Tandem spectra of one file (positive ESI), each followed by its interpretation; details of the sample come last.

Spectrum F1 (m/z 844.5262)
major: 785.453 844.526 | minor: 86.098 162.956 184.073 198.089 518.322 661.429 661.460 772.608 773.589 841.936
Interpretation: Tentatively the lipid PC 38:6 (C46H80NO8P, [M+K]+). This ion alone may not settle the call. Eluted at 6.2 min.
Peaks: 785.453: C43H71KO8P+ (loss of C3H9N); 844.526: C46H80KNO8P+ precursor

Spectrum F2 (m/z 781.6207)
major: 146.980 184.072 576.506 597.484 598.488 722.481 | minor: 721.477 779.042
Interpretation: Ion formula C45H86N2O6P+; adduct and structure open. Eluted at 6.3 min.

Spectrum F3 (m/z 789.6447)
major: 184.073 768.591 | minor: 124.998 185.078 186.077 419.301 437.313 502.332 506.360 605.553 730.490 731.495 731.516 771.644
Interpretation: Ion formula probably C44H90N2O7P+. Eluted at 6.7 min.
Peaks: 124.998: C4HN2O3+; 184.073: C5H15NO4P+; 437.313: C21H46N2O5P+; 506.360: C26H53NO6P+

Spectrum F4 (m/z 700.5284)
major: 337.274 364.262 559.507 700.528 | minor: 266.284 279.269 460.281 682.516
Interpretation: Tentatively the lipid PE O-34:3 (C39H74NO7P, [M+H]+). Eluted at 6.8 min.
Peaks: 337.274: C21H37O3+; 559.507: C37H67O3+; 700.528: C39H75NO7P+ precursor

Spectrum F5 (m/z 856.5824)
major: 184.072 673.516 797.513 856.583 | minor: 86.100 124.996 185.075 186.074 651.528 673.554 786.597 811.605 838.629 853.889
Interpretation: C48H84NNaO8P+; most likely C48H84NO8P as [M+Na]+. No structure assigned. Class: Glycerophospholipids. This scan alone may not settle the call. Eluted at 6.9 min.
Peaks: 186.074: C6H13NNaO4+; 856.583: C48H84NNaO8P+ precursor

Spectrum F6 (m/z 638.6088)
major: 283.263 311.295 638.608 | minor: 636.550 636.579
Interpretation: Ion formula probably C40H80NO4+. This scan alone may not settle the call. Eluted at 7.5 min.
Peaks: 283.263: C18H35O2+; 311.295: C20H39O2+; 638.608: C40H80NO4+ precursor

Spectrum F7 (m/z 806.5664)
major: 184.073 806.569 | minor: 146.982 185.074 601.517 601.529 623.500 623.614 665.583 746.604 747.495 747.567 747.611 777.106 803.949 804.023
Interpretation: C46H81NO8P+; most likely C46H80NO8P as [M+H]+. No structure assigned. Class: Glycerophospholipids. Eluted at 7.5 min.
Peaks: 184.073: C5H15NO4P+; 601.517: C39H69O4+; 623.614: C44H79O+; 665.583: C45H77O3+; 747.495: C43H72O8P+ (loss of C3H9N); 806.569: C46H81NO8P+ precursor

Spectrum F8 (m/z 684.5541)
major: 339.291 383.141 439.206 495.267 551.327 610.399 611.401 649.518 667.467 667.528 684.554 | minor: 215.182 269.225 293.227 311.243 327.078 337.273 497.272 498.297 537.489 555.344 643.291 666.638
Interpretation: Ion formula C43H74NO5+; adduct and structure open. Much of the strong signal is not assigned to this ion. Eluted at 7.6 min.

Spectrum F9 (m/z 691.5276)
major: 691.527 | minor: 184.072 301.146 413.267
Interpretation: Ion formula probably C43H72NaO5+. Eluted at 7.7 min.
Peaks: 184.072: C9H12O4+•; 691.527: C43H72NaO5+ precursor

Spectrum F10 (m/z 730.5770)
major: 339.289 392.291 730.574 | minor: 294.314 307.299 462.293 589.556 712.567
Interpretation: Tentatively the lipid PE O-36:2 (C41H80NO7P, [M+H]+). Eluted at 7.7 min.
Peaks: 294.314: C20H40N+; 339.289: C21H39O3+; 392.291: C20H43NO4P+; 589.556: C39H73O3+; 730.574: C41H81NO7P+ precursor

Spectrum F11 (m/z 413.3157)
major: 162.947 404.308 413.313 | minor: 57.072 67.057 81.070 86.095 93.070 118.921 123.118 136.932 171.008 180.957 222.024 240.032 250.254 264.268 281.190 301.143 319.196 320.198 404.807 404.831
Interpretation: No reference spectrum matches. Formula: undetermined. Low-mass fragments fit 93.070 C7H9+, 86.095 C5H12N+. Eluted at 7.8 min.

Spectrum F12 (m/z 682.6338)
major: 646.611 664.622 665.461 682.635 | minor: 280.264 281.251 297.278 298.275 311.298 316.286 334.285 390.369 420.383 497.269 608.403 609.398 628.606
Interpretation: C42H84NO5+; most likely C42H83NO5 as [M+H]+. No structure assigned. Eluted at 7.9 min.
Peaks: 280.264: C18H34NO+; 298.275: C18H36NO2+; 316.286: C18H38NO3+; 646.611: C42H80NO3+ (loss of 2 H2O); 664.622: C42H82NO4+ (loss of H2O); 682.635: C42H84NO5+ precursor

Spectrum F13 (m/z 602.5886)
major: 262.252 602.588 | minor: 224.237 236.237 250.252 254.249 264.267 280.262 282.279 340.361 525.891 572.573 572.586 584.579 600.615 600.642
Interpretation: Ion formula C40H76NO2+; adduct and structure open. This scan alone may not settle the call. Eluted at 8.1 min.
Peaks: 224.237: C15H30N+; 236.237: C16H30N+; 250.252: C17H32N+; 254.249: C16H32NO+; 262.252: C18H32N+; 264.267: C18H34N+; 280.262: C18H34NO+; 282.279: C18H36NO+; 572.573: C39H74NO+ (loss of CH2O); 584.579: C40H74NO+ (loss of H2O); 602.588: C40H76NO2+ precursor

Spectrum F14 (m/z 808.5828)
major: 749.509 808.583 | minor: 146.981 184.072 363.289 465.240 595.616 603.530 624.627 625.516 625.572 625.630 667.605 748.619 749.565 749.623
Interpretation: Tentatively the lipid PC 36:2 (C44H84NO8P, [M+Na]+). Eluted at 8.1 min.
Peaks: 146.981: C2H5NaO4P+; 363.289: C23H39O3+; 624.627: C40H82NO3+; 625.572: C39H77O5+; 749.509: C41H75NaO8P+ (loss of C3H9N); 808.583: C44H84NNaO8P+ precursor

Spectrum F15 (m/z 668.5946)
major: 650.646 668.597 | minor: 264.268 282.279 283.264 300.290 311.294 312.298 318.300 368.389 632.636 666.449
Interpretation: Ion formula C42H79NNaO3+; adduct and structure open. This ion alone may not settle the call. Eluted at 8.2 min.

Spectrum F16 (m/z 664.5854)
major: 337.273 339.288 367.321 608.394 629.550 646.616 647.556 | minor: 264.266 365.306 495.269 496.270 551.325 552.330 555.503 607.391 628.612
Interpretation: C41H78NO5+; most likely C41H74O5 as [M+NH4]+. No structure assigned. Class: Glycerolipids. This scan alone may not settle the call. Eluted at 8.2 min.
Peaks: 337.273: C21H37O3+; 339.288: C21H39O3+; 367.321: C23H43O3+; 629.550: C41H73O4+ (loss of H2O + NH3); 647.556: C41H75O5+ (loss of NH3)

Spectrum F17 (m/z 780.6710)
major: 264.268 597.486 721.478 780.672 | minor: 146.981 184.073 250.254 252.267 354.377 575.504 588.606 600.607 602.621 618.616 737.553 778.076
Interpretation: Ion formula probably C47H90NO7+. Eluted at 8.2 min.

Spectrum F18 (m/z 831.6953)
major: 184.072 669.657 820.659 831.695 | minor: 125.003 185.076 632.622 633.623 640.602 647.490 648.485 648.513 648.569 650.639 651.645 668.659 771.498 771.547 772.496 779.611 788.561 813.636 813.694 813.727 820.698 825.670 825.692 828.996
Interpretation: Tentatively the lipid SM 42:0;O4 (C47H97N2O8P, [M+H-H2O]+). Eluted at 8.2 min.
Peaks: 184.072: C5H15NO4P+; 648.569: C37H79NO5P+; 650.639: C42H84NO3+; 651.645: C46H83O+; 831.695: C47H96N2O7P+ precursor

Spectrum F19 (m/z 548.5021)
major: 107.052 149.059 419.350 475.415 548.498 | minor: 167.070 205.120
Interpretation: [M+NH4]+ of C35H62O3; probably Irganox 1076, CCCCCCCCCCCCCCCCCCOC(=O)CCc1cc(C(C)(C)C)c(O)c(C(C)(C)C)c1 or a near isomer. Class: Fatty Acyls. Eluted at 8.2 min.
Candidates for C35H62O3 [M+NH4]+, with the chance of each: Irganox 1076, CCCCCCCCCCCCCCCCCCOC(=O)CCc1cc(C(C)(C)C)c(O)c(C(C)(C)C)c1: 0.77; octadecyl 3-(2,3-ditert-butyl-4-hydroxyphenyl)propanoate, CCCCCCCCCCCCCCCCCCOC(=O)CCc1ccc(O)c(C(C)(C)C)c1C(C)(C)C: 0.03; none of these: 0.20
Peaks: 149.059: C9H9O2+; 419.350: C27H47O3+; 475.415: C31H55O3+ (loss of C4H11N); 548.498: C35H66NO3+ precursor

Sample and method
This injection: method: QTOF positive mode; run type: pooled QC
Project: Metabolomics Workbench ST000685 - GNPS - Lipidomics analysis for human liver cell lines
